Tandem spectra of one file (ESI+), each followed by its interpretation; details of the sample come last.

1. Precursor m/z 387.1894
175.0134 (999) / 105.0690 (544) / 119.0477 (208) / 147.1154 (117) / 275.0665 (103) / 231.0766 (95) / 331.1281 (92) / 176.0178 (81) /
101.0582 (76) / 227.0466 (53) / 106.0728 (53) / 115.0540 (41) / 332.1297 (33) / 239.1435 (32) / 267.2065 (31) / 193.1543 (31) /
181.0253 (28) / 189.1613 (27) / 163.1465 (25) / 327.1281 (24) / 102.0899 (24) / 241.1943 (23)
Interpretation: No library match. Formula candidates: C13H33N4O5P2+ (score 0.13, explains 84%). By mass alone: 147.1154 C11H15+, 105.0690 C8H9+. Elutes at 6.7 min. Collision energy 29.

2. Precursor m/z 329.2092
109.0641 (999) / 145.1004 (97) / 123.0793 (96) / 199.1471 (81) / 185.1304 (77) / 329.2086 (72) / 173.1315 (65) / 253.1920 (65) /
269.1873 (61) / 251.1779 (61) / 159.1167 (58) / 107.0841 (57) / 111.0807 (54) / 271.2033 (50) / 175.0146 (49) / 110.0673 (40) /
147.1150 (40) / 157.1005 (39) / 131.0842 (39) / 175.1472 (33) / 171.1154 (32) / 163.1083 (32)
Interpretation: Ion C21H29O3+, likely [M+H]+ of C21H28O3; structure open. Class: Steroids and steroid derivatives. Estimated probability 0.75. Elutes at 6.7 min. Collision energy 24.
Peak assignments: 329.2086 C21H29O3+ (precursor); 271.2033 C19H27O+ (C2H2O2 lost); 269.1873 C19H25O+ (C2H4O2 lost); 251.1779 C19H23+ (C2H6O3 lost); 199.1471 C15H19+ (C6H10O3 lost); 185.1304 C14H17+ (C7H12O3 lost); 173.1315 C13H17+ (C8H12O3 lost); 159.1167 C12H15+ (C9H14O3 lost); 145.1004 C11H13+ (C10H16O3 lost); 123.0793 C8H11O+; 111.0807 C7H11O+; 109.0641 C7H9O+; 107.0841 C8H11+
Ranked candidates: 0.22 CC(=O)C12OC1CC1C3CCC4=CC(=O)CCC4(C)C3CCC12C as [M+H]+; 0.12 CC12CCC(=O)C=C1CCC1C2CCC2(C)C1CCC21OCC1=O as [M+H]+; 0.06 CC(=O)C1(OO)CCC2C3CCC4=CC(=O)CCC4(C)C3CCC21C as [M+H-H2O]+; 0.05 21-Hydroxypregna-4,16-diene-3,20-dione, CC12CCC(=O)C=C1CCC1C2CCC2(C)C(C(=O)CO)=CCC12 as [M+H]+; 0.55 none of these

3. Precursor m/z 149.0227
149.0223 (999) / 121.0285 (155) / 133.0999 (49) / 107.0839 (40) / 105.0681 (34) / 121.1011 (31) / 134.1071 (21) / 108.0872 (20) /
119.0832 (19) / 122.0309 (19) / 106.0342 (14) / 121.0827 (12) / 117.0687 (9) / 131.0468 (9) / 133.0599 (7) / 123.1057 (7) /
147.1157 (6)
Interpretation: Ion formula probably C8H5O3+. Elutes at 6.7 min. Collision energy 9.

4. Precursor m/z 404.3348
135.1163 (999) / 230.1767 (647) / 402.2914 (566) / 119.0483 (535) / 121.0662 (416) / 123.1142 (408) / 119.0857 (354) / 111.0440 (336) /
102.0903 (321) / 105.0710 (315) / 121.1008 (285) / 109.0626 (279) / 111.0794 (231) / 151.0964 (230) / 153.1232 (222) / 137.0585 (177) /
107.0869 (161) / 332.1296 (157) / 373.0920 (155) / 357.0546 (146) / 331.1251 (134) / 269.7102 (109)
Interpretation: Ion formula probably C22H46NO5+. This scan alone may not settle the call. Elutes at 6.8 min. Collision energy 30.

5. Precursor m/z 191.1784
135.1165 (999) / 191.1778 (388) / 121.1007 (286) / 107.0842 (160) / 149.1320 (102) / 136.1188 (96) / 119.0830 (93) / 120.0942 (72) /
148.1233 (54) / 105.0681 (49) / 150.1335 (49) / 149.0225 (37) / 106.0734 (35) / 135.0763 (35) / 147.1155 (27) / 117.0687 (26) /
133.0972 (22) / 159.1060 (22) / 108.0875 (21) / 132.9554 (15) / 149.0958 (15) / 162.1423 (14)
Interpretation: Composition C14H23+; not identified further. This scan alone may not settle the call. Estimated probability 0.98. Elutes at 6.8 min. Collision energy 13.
Peak assignments: 191.1778 C14H23+ (precursor); 149.1320 C11H17+ (C3H6 lost); 135.1165 C10H15+ (C4H8 lost); 121.1007 C9H13+ (C5H10 lost); 107.0842 C8H11+ (C6H12 lost)
Ranked candidates for C14H24O [M+H-H2O]+: 0.08 CC(C)=CC1(O)C2(C)CCC(C2)C1(C)C; 0.04 2-methyl-4-(2,6,6-trimethylcyclohexen-1-yl)but-3-en-2-ol, CC1=C(C=CC(C)(C)O)C(C)(C)CCC1; 0.03 1,2,3,3,5,6-hexamethylbicyclo[2.2.2]oct-5-en-2-ol, CC1=C(C)C2(C)CCC1C(C)(C)C2(C)O; 0.85 none of these

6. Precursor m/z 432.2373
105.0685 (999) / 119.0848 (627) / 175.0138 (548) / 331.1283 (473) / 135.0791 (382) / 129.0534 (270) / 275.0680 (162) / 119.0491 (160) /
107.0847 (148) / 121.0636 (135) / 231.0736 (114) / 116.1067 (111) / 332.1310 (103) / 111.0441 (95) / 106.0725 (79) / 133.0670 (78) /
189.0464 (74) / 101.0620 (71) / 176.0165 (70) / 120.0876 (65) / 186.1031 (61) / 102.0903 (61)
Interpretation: Ion formula probably C24H34NO6+. This scan alone may not settle the call. Estimated probability 0.77. Elutes at 6.8 min. Collision energy 32.
Peak assignments: 135.0791 C9H11O+; 129.0534 C6H9O3+; 121.0636 C8H9O+; 119.0848 C9H11+; 119.0491 C8H7O+; 116.1067 C6H14NO+; 111.0441 C6H7O2+; 107.0847 C8H11+; 105.0685 C8H9+; 102.0903 C5H12NO+

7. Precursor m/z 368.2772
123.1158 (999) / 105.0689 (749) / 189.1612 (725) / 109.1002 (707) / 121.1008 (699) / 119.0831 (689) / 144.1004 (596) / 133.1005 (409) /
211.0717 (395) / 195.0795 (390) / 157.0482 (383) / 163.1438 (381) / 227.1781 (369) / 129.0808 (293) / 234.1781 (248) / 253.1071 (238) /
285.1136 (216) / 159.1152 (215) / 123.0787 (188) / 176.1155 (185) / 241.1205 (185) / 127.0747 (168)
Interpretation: Ion formula probably C21H38NO4+. Estimated probability 0.89. Elutes at 6.8 min. Collision energy 27.
Peak assignments: 159.1152 C12H15+; 157.0482 C7H9O4+; 144.1004 C7H14NO2+; 133.1005 C10H13+; 127.0747 C7H11O2+; 123.1158 C9H15+; 121.1008 C9H13+; 109.1002 C8H13+; 105.0689 C8H9+

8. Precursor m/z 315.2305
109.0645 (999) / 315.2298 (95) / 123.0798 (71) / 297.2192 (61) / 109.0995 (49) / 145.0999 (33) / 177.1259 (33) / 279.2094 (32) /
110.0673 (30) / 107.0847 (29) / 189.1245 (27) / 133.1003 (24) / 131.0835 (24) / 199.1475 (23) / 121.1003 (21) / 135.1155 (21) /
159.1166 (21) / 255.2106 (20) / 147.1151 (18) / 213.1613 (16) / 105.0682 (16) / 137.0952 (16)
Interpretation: [M+H]+ of C21H30O2; best candidate, uncertain: progesterone, CC(=O)C1CCC2C3CCC4=CC(=O)CCC4(C)C3CCC12C. Class: Steroids and steroid derivatives. Estimated probability 0.59. Elutes at 6.8 min. Collision energy 23.
Peak assignments: 315.2298 C21H31O2+ (precursor); 297.2192 C21H29O+ (H2O lost); 123.0798 C8H11O+ (C13H20O lost); 109.0995 C8H13+; 109.0645 C7H9O+
Ranked candidates for C21H30O2 [M+H]+: 0.59 progesterone, CC(=O)C1CCC2C3CCC4=CC(=O)CCC4(C)C3CCC12C; 0.08 C=C1CCC(O)CC1=CC=C1CCCC2(C)C(C(C)=O)CCC12; 0.07 CC(=O)C1CCC2C1CCC1(C)C2CCC2=CC(=O)CCC21C; 0.04 CC(C)C12CCC3C(CCC4=CC(=O)CCC43C)C1CCC2=O; 0.22 none of these

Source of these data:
Sample origin: Homo sapiens
MS platform: Agilent 6550 QTOF
Material: follicular fluid
Method: RPLC positive mode
Clinical group: unexplained infertility
This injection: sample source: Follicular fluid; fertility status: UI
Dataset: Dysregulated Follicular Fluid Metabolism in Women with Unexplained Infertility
